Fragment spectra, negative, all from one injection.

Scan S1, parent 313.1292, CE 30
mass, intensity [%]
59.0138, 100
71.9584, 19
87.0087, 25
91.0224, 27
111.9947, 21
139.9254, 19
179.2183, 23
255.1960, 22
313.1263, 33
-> Ion formula probably C15H21O7-. A better scan would help confirm this. The spectrum may be mixed. tR 5.8 min.

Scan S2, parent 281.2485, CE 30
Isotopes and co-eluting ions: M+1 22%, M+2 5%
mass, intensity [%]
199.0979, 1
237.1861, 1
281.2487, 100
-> Ion formula probably C18H33O2-. A better scan would help confirm this. tR 5.8 min.
Possible structures for C18H34O2 [M-H]- (probability): 7,9-dimethylhexadec-6-enoic acid, CCCCCCCC(C)CC(C)=CCCCCC(=O)O 4% | none of these 96%
Annotated peaks: 237.1861 C15H25O2- (loss of C3H8) | 281.2487 C18H33O2- (precursor)

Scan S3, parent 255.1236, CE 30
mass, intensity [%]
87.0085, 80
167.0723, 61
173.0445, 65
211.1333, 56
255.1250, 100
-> Ion formula probably C13H19O5-. The spectrum may be mixed. tR 5.8 min.
Annotated peaks: 87.0085 C3H3O3- | 173.0445 C7H9O5- (loss of C6H10) | 211.1333 C12H19O3- (loss of CO2) | 255.1250 C13H19O5- (precursor)

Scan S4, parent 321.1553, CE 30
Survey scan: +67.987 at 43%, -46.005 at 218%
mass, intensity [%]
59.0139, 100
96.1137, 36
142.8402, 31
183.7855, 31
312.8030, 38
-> Composition C14H25O8-; not identified further. A better scan would help confirm this. Much of the strong signal is not assigned to this ion. tR 5.8 min.

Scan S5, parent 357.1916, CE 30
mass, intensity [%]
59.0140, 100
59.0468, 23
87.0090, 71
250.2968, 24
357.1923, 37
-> Ion formula probably C18H29O7-. The spectrum may be mixed. tR 5.9 min.
Annotated peaks: 59.0140 C2H3O2- | 87.0090 C3H3O3- | 357.1923 C18H29O7- (precursor)

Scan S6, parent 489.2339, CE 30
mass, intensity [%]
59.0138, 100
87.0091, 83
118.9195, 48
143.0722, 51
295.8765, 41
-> Ion formula probably C23H37O11-. A better scan would help confirm this. The spectrum may be mixed. tR 5.8 min.
Annotated peaks: 59.0138 C2H3O2- | 87.0091 C3H3O3- | 143.0722 C7H11O3-

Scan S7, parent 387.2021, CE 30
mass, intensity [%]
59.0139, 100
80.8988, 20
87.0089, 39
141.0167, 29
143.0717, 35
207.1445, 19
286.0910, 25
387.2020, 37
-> Ion formula probably C19H31O8-. The spectrum may be mixed. tR 5.9 min.
Annotated peaks: 59.0139 C2H3O2- | 87.0089 C3H3O3- | 143.0717 C7H11O3- | 387.2020 C19H31O8- (precursor)

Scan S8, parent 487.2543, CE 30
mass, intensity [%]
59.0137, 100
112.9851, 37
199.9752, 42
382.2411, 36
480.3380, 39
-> Ion formula probably C24H39O10-. A better scan would help confirm this. Much of the strong signal is not assigned to this ion. The spectrum may be mixed. tR 5.8 min.

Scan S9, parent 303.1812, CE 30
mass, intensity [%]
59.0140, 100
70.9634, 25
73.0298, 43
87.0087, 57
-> Ion formula probably C15H27O6-. The spectrum may be mixed. tR 5.8 min.
Annotated peaks: 59.0140 C2H3O2- | 73.0298 C3H5O2- | 87.0087 C3H3O3-

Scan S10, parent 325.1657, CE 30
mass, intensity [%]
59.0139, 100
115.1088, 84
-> Ion formula probably C17H25O6-. Another ion of the same compound would help confirm this. The spectrum may be mixed. tR 5.8 min.
Annotated peaks: 59.0139 C2H3O2-

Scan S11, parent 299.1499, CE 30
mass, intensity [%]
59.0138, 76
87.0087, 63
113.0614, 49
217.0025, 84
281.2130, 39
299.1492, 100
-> Composition C15H23O6-; not identified further. Another ion of the same compound would help confirm this. The spectrum may be mixed. tR 5.8 min.
Annotated peaks: 59.0138 C2H3O2- | 87.0087 C3H3O3- | 113.0614 C6H9O2- | 299.1492 C15H23O6- (precursor)

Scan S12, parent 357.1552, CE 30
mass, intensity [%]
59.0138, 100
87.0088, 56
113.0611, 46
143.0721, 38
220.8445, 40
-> Ion formula probably C17H25O8-. The spectrum may be mixed. tR 5.8 min.
Annotated peaks: 59.0138 C2H3O2- | 87.0088 C3H3O3- | 113.0611 C6H9O2- | 143.0721 C7H11O3-

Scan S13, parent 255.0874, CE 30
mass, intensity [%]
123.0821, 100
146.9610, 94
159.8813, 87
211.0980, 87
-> Composition C12H15O6-; not identified further. A better scan would help confirm this. The spectrum may be mixed. tR 5.9 min.
Annotated peaks: 123.0821 C8H11O- | 211.0980 C11H15O4- (loss of CO2)

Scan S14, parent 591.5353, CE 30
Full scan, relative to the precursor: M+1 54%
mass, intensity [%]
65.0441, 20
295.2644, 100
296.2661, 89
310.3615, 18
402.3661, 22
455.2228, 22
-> Ion formula probably C38H71O4-. Much of the strong signal is not assigned to this ion. tR 5.9 min.

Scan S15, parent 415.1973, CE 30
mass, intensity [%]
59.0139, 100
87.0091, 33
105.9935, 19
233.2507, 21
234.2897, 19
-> Composition C20H31O9-; not identified further. A better scan would help confirm this. The spectrum may be mixed. tR 5.9 min.
Annotated peaks: 59.0139 C2H3O2- | 87.0091 C3H3O3-

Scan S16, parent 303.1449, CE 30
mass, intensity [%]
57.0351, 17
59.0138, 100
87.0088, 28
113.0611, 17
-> Ion formula probably C14H23O7-. The spectrum may be mixed. tR 5.9 min.
Annotated peaks: 57.0351 C3H5O- | 59.0138 C2H3O2- | 87.0088 C3H3O3- | 113.0611 C6H9O2-

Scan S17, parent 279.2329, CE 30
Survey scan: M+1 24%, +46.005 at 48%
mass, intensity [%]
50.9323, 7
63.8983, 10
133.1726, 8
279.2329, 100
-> Ion formula probably C18H31O2-. A better scan would help confirm this. tR 5.8 min.

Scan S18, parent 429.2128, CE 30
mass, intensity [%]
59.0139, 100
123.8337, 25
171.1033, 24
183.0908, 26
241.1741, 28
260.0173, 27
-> Ion formula probably C21H33O9-. A better scan would help confirm this. The spectrum may be mixed. tR 5.8 min.
Annotated peaks: 59.0139 C2H3O2- | 171.1033 C9H15O3- | 260.0173 C9H8O9-•

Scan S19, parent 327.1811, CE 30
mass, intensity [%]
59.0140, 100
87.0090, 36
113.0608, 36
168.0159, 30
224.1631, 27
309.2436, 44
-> Ion formula probably C17H27O6-. A better scan would help confirm this. The spectrum may be mixed. tR 5.8 min.
Annotated peaks: 59.0140 C2H3O2- | 87.0090 C3H3O3- | 113.0608 C6H9O2-

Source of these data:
Organism: Caenorhabditis elegans
Instrument: Thermo Orbitrap ID-X Tribrid
Study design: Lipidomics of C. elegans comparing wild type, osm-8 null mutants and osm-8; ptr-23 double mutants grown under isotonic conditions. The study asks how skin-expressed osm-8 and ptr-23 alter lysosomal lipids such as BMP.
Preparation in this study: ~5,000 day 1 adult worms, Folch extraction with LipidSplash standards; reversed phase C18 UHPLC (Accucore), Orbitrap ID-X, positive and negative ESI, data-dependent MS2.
This injection: medium: NGM plates with OP50, 51 mM NaCl; material: whole worms (day 1 adults); genotype: osm-8(dr170) ptr-23(dr180) double mutant; time: day 1 adult; method: negative mode lipidomics, C18
Data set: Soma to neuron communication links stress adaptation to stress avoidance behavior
